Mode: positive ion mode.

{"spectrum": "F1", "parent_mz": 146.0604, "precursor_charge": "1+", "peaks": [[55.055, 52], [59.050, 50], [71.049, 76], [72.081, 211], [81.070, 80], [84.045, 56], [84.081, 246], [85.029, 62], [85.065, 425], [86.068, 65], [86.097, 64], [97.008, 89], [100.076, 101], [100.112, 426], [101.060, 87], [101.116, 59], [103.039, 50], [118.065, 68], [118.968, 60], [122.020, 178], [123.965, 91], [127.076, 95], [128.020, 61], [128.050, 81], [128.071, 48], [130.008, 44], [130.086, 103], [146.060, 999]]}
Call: Ion formula probably C9H8NO+. Possibly formed in the source. Much of the strong signal is not assigned to this ion. Retention time: 45 s.

{"spectrum": "F2", "parent_mz": 237.1236, "precursor_charge": "1+", "peaks": [[73.029, 81, "C3H5O2+ (loss of C9H12N2O)"], [83.049, 113, "C5H7O+ (loss of C7H10N2O2)"], [84.081, 224, "C5H10N+ (loss of C7H7NO3)"], [87.044, 136, "C4H7O2+ (loss of C8H10N2O)"], [89.060, 243], [90.977, 154], [94.065, 75, "C6H8N+ (loss of C6H9NO3)"], [97.065, 161, "C6H9O+ (loss of C6H8N2O2)"], [101.060, 103, "C5H9O2+ (loss of C7H8N2O)"], [109.065, 111, "C7H9O+ (loss of C5H8N2O2)"], [123.081, 95], [133.086, 134], [137.097, 142], [138.053, 83], [148.112, 961, "C10H14N+ (loss of C2H3NO3)"], [149.116, 88], [155.070, 144, "C8H11O3+ (loss of C4H6N2)"], [158.097, 123, "C11H12N+ (loss of CH5NO3)"], [175.124, 999, "C11H15N2+ (loss of CH2O3)"], [176.107, 156, "C11H14NO+ (loss of CH3NO2)"], [176.126, 78], [179.107, 105, "C11H15O2+ (loss of CH2N2O)"], [183.102, 96, "C10H15O3+ (loss of C2H2N2)"], [185.902, 95], [192.088, 707], [213.923, 153], [215.912, 100], [237.124, 111, "precursor"]]}
Call: Ion formula probably C12H17N2O3+. Retention time: 46 s.
Ranked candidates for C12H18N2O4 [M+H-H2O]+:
  pyrraline, NC(CCCCn1c(C=O)ccc1CO)C(=O)O: 0.23
  not listed: 0.77

{"spectrum": "F3", "parent_mz": 255.1340, "precursor_charge": "1+", "peaks": [[55.055, 27], [70.065, 57, "C4H8N+ (loss of C8H11NO4)"], [82.065, 60, "C5H8N+ (loss of C7H11NO4)"], [84.081, 175, "C5H10N+ (loss of C7H9NO4)"], [87.044, 84, "C4H7O2+ (loss of C8H12N2O2)"], [89.060, 112, "C4H9O2+ (loss of C8H10N2O2)"], [93.070, 30], [94.065, 93, "C6H8N+ (loss of C6H11NO4)"], [95.086, 51, "C7H11+ (loss of C5H8N2O4)"], [105.070, 28], [120.081, 28], [133.086, 62, "C6H13O3+ (loss of C6H6N2O)"], [134.097, 34], [137.097, 39], [148.112, 861, "C10H14N+ (loss of C2H5NO4)"], [149.116, 112], [158.097, 170, "C11H12N+ (loss of CH7NO4)"], [163.123, 57, "C10H15N2+ (loss of C2H4O4)"], [175.123, 999, "C11H15N2+ (loss of CH4O4)"], [176.107, 66, "C11H14NO+ (loss of CH5NO3)"], [176.127, 104], [177.112, 27], [191.118, 29], [219.113, 50, "C12H15N2O2+ (loss of 2 H2O)"], [237.074, 47], [237.123, 69, "C12H17N2O3+ (loss of H2O)"], [239.149, 129], [255.134, 50, "precursor"]]}
Call: [M+H]+ of C12H18N2O4; best candidate, uncertain: pyrraline, NC(CCCCn1c(C=O)ccc1CO)C(=O)O. Likely class: Carboxylic acids and derivatives. Retention time: 46 s.
Ranked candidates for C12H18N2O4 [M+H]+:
  pyrraline, NC(CCCCn1c(C=O)ccc1CO)C(=O)O: 0.68
  NC(CCCCc1cc(CO)[nH]c1C=O)C(=O)O: 0.04
  not listed: 0.28

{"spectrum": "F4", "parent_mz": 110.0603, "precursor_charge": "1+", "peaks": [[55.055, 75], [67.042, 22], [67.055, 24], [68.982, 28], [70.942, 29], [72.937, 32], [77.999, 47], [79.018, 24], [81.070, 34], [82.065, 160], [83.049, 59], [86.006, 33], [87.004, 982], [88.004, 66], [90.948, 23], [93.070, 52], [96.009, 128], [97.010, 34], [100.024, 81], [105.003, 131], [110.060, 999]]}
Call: Ion formula probably C6H8NO+. This spectrum alone may not be enough to confirm it. Much of the strong signal is not assigned to this ion. Retention time: 46 s.

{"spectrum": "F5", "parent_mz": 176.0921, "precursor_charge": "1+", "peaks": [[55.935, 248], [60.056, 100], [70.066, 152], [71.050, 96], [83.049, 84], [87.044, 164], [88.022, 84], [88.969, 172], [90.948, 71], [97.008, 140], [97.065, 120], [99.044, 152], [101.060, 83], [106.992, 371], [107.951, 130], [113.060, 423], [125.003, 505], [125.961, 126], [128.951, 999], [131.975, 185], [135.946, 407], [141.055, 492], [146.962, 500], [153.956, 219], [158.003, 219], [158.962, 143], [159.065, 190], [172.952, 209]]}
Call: C7H14NO4+; most likely C7H10O4 as [M+NH4]+. No structure assigned. Much of the strong signal is not assigned to this ion. Retention time: 47 s.

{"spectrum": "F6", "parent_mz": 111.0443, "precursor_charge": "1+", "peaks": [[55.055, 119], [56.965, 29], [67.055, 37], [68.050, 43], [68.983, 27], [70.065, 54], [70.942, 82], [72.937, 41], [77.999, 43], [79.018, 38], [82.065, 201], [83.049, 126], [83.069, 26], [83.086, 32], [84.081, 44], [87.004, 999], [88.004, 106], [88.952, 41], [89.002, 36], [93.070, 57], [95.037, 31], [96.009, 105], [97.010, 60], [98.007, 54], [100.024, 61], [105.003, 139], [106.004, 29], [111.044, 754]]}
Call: C6H7O2+; most likely C6H6O2 as [M+H]+. No structure assigned. Retention time: 47 s.

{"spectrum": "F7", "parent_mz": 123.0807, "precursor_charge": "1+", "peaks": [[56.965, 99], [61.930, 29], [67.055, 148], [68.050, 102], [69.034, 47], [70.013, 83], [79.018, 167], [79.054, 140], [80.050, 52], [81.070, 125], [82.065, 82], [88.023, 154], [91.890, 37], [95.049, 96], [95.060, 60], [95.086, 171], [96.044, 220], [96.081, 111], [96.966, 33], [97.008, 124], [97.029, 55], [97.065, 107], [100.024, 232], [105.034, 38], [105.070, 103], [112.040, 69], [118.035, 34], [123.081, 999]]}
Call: C8H11O+; most likely C8H10O as [M+H]+. No structure assigned. Retention time: 48 s.

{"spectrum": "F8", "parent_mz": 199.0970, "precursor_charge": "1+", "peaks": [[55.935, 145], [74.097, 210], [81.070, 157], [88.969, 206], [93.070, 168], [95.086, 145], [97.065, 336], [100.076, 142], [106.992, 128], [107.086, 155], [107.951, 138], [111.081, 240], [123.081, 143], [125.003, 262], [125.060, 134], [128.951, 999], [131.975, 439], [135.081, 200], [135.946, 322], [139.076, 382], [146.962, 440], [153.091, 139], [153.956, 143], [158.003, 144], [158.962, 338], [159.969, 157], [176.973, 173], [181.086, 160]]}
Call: Ion formula C10H15O4+; adduct and structure open. A better scan would help confirm this. Much of the strong signal is not assigned to this ion. Retention time: 49 s.

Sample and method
Species: Mus musculus
Mass spectrometer: Q Exactive
Preparation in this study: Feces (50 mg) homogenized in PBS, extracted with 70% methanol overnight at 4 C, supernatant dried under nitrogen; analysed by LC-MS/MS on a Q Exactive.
This injection: material: feces
Project: Mono-Colonized GF Reporter Mice
Accession: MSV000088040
